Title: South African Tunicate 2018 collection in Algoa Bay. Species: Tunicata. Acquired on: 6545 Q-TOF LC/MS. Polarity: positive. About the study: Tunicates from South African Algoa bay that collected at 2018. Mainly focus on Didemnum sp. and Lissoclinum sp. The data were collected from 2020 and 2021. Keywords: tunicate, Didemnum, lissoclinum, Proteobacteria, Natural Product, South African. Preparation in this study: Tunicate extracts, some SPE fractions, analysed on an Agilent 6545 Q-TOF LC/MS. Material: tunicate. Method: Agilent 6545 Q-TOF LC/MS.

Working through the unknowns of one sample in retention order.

{"SpectrumId": "S1", "PrecursorCharge": "1+", "RtS": 741, "SelectedIonMz": 419.3155, "x": [149.023,71.085,69.071,71.048,121.027,135.078,58.073,265.169,150.026,72.089,262.078], "height": [1000,226,180,179,147,119,71,67,46,42,40], "annotation": ["C8H5O3+","C5H11+","","C4H7O+","C7H5O2+","","","","","",""]}
-> C26H43O4+; most likely C26H42O4 as [M+H]+. No structure assigned. Likely class: Benzene and substituted derivatives.

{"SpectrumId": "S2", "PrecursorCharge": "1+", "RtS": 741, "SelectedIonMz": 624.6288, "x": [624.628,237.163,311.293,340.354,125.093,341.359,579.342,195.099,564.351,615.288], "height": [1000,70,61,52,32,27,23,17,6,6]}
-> Best ion formula, uncertain: C40H82NO3+.

{"SpectrumId": "S3", "PrecursorCharge": "1+", "RtS": 741, "SelectedIonMz": 624.6288, "x": [340.355,311.294,341.359,57.070,88.076,58.065,160.117,237.161,312.301,58.072,342.359,624.629,457.171,135.117,374.124], "height": [1000,705,463,279,188,114,113,112,106,86,73,66,60,54,48], "annotation": ["C22H46NO+","C20H39O2+","","C4H9+","C4H10NO+","C3H8N+","","","","","","C40H82NO3+ precursor","","C10H15+",""]}
-> [M+H]+ of C40H81NO3; a weak lead is 2-[2-hydroxyethyl(octadecyl)amino]ethyl octadecanoate, CCCCCCCCCCCCCCCCCCN(CCO)CCOC(=O)CCCCCCCCCCCCCCCCC or something close to it. Likely class: Fatty Acyls.
Possible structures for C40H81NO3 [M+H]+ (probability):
2-[2-hydroxyethyl(octadecyl)amino]ethyl octadecanoate, CCCCCCCCCCCCCCCCCCN(CCO)CCOC(=O)CCCCCCCCCCCCCCCCC 68%
none of these 32%

{"SpectrumId": "S4", "PrecursorCharge": "1+", "RtS": 742, "SelectedIonMz": 405.0533, "x": [405.054,328.014,280.086,219.000,261.072,366.083,329.017,330.010,345.143,220.009], "height": [1000,125,67,59,57,55,30,21,20,20], "annotation": ["C24H18ClS2+ precursor","C18H13ClS2+•","","","C18H13S+","","","","",""]}
-> Best ion formula, uncertain: C24H18ClS2+. This scan alone may not settle the call.

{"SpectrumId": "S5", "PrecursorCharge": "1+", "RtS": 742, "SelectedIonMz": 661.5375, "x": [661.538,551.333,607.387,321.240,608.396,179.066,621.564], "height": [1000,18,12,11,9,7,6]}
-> Best ion formula, uncertain: C39H74NaO6+. This scan alone may not settle the call.

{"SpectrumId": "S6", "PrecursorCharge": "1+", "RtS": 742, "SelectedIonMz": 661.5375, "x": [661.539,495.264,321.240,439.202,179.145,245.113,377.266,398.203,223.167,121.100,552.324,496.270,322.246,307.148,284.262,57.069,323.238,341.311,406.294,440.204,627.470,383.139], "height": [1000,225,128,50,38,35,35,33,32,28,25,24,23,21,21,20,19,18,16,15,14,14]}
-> Best ion formula, uncertain: C39H74NaO6+.

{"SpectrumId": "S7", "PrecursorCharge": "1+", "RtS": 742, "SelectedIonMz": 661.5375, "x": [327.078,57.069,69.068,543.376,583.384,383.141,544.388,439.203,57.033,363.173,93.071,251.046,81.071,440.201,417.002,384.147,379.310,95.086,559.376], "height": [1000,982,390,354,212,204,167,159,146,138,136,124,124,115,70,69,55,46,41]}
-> Best ion formula, uncertain: C39H74NaO6+. This scan alone may not settle the call.

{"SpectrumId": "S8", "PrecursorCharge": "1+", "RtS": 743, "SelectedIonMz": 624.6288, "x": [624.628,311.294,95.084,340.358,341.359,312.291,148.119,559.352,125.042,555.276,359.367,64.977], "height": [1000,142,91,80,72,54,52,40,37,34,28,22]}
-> Ion formula C40H82NO3+; adduct and structure open.

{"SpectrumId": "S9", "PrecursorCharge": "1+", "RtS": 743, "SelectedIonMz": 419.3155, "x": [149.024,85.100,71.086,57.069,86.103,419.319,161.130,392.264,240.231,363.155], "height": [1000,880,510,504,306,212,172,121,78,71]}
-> Formula candidates: C26H43O4+ (64% of fragment height). If right, neutral C26H42O4, [M+H]+. If C26H43O4+: fragments: 149.024 C8H5O3+, 85.100 C6H13+, 71.086 C5H11+, 57.069 C4H9+.

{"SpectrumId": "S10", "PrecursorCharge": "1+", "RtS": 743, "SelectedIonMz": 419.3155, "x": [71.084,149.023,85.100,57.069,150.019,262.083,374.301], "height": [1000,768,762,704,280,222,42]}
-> Low-mass fragments fit 71.084 C5H11+, 57.069 C4H9+.

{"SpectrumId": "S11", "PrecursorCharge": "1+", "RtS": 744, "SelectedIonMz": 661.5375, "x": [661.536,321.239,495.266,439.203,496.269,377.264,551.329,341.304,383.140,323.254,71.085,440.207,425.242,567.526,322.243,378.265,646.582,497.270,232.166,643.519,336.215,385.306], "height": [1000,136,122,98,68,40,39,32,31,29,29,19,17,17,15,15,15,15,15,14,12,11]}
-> Best ion formula, uncertain: C39H74NaO6+.

{"SpectrumId": "S12", "PrecursorCharge": "1+", "RtS": 744, "SelectedIonMz": 661.5375, "x": [57.070,327.078,390.231,439.201,147.116,175.057,83.086,401.049,383.144,543.387,105.071,441.515,131.087,193.160], "height": [1000,461,239,232,192,176,171,126,125,97,96,55,52,45], "annotation": ["C4H9+","","","","C11H15+","C5H12NaO5+","C6H11+","","","","","","",""]}
-> Best ion formula, uncertain: C39H74NaO6+.

{"SpectrumId": "S13", "PrecursorCharge": "1+", "RtS": 744, "SelectedIonMz": 624.6288, "x": [624.629,340.357,311.294,102.091,123.115,358.375,88.074,312.299], "height": [1000,124,110,64,45,25,25,14], "annotation": ["C40H82NO3+ precursor","C22H46NO+","C20H39O2+","C5H12NO+","","","C4H10NO+",""]}
-> [M+H]+ of C40H81NO3; a weak lead is 2-[2-hydroxyethyl(octadecyl)amino]ethyl octadecanoate, CCCCCCCCCCCCCCCCCCN(CCO)CCOC(=O)CCCCCCCCCCCCCCCCC or something close to it. Likely class: Fatty Acyls.
Possible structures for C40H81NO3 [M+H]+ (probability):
2-[2-hydroxyethyl(octadecyl)amino]ethyl octadecanoate, CCCCCCCCCCCCCCCCCCN(CCO)CCOC(=O)CCCCCCCCCCCCCCCCC 66%
none of these 34%

{"SpectrumId": "S14", "PrecursorCharge": "1+", "RtS": 744, "SelectedIonMz": 624.6288, "x": [340.357,311.294,341.360,312.297,342.361,88.074,313.299,70.072,57.070,110.105,358.370,624.625,83.083,150.137,102.091], "height": [1000,757,303,294,123,106,104,104,92,91,83,81,67,55,52], "annotation": ["C22H46NO+","C20H39O2+","","","","","","","C4H9+","","","C40H82NO3+ precursor","","","C5H12NO+"]}
-> Ion formula C40H82NO3+; adduct and structure open. Likely class: Fatty Acyls. This scan alone may not settle the call.
Possible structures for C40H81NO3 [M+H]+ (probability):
2-[2-hydroxyethyl(octadecyl)amino]ethyl octadecanoate, CCCCCCCCCCCCCCCCCCN(CCO)CCOC(=O)CCCCCCCCCCCCCCCCC 21%
none of these 79%

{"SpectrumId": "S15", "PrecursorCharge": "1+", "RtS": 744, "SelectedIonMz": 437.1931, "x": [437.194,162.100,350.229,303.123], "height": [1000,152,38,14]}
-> Best ion formula, uncertain: C24H30NaO6+. This scan alone may not settle the call.

{"SpectrumId": "S16", "PrecursorCharge": "1+", "RtS": 745, "SelectedIonMz": 661.5375, "x": [57.069,327.083,383.140,328.080,81.071,95.084,236.207,182.087,58.073,283.223,255.059,384.140,495.265,283.117,356.277,383.180], "height": [1000,520,272,184,164,150,147,145,128,100,89,68,68,64,56,44], "annotation": ["C4H9+","","","","C6H9+","","","","","C15H32NaO3+","","","","","",""]}
-> Best ion formula, uncertain: C39H74NaO6+.

{"SpectrumId": "S17", "PrecursorCharge": "1+", "RtS": 745, "SelectedIonMz": 624.6288, "x": [311.294,340.357,341.359,624.626,312.299,70.065,358.365,57.070,88.075,69.070,85.100,359.370,97.101,107.084,313.299,310.277,341.401,284.295,145.099,339.316,113.133], "height": [1000,998,218,211,208,136,124,122,94,93,71,60,54,54,49,47,44,44,43,41,41], "annotation": ["C20H39O2+","C22H46NO+","","C40H82NO3+ precursor","","C4H8N+","","C4H9+","C4H10NO+","C5H9+","","","C7H13+","","","","","C18H38NO+","","",""]}
-> [M+H]+ of C40H81NO3; a weak lead is 2-[2-hydroxyethyl(octadecyl)amino]ethyl octadecanoate, CCCCCCCCCCCCCCCCCCN(CCO)CCOC(=O)CCCCCCCCCCCCCCCCC or something close to it. Likely class: Fatty Acyls.
Possible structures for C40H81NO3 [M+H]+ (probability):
2-[2-hydroxyethyl(octadecyl)amino]ethyl octadecanoate, CCCCCCCCCCCCCCCCCCN(CCO)CCOC(=O)CCCCCCCCCCCCCCCCC 69%
none of these 31%

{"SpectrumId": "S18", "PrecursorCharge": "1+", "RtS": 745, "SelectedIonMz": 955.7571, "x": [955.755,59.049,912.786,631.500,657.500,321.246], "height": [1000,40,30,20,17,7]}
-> Best ion formula, uncertain: C57H104NaO9+. This scan alone may not settle the call.

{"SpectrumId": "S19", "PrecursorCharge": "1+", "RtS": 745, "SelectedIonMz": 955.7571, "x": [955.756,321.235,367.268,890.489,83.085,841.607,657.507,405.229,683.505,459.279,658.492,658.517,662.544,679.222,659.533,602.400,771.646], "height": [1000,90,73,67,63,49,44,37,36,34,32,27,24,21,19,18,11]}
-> Best ion formula, uncertain: C57H104NaO9+.

{"SpectrumId": "S20", "PrecursorCharge": "1+", "RtS": 745, "SelectedIonMz": 955.7571, "x": [657.504,321.240,658.509,955.754,337.270,109.059,151.110,109.101,659.512,87.079,728.908,59.048,81.068,161.130,841.650,409.291,574.492,219.175,160.121,704.421,175.144,353.228], "height": [1000,666,655,364,272,248,242,213,209,188,179,155,120,118,111,101,92,92,87,81,77,70], "annotation": ["","","C39H71NaO6+•","C57H104NaO9+ precursor","C19H38NaO3+","","C8H16NaO+","C8H13+","","C5H11O+","","C3H7O+","","","C50H90NaO8+","C22H42NaO5+","","C15H23O+","","","","C18H34NaO5+"]}
-> Best ion formula, uncertain: C57H104NaO9+.

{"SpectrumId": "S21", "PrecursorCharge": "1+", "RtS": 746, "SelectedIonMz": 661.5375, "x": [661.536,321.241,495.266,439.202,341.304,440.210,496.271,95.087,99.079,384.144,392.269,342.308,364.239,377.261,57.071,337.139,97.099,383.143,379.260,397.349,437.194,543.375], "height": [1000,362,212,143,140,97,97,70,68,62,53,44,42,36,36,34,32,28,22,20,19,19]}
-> Best ion formula, uncertain: C39H74NaO6+. This scan alone may not settle the call.

{"SpectrumId": "S22", "PrecursorCharge": "1+", "RtS": 746, "SelectedIonMz": 661.5375, "x": [57.070,327.080,121.100,57.033,97.100,383.147,328.079,385.306,345.162,161.134,55.055,355.322,349.287,439.209,83.086,321.234,147.113,251.046,384.147,440.201,91.054], "height": [1000,393,346,316,302,290,178,156,141,138,138,134,113,105,101,85,76,75,52,42,40], "annotation": ["C4H9+","","C9H13+","C3H5O+","","","","C24H42NaO2+","","","C4H7+","C22H43O3+","","","","","","","","","C7H7+"]}
-> Best ion formula, uncertain: C39H74NaO6+. This scan alone may not settle the call.
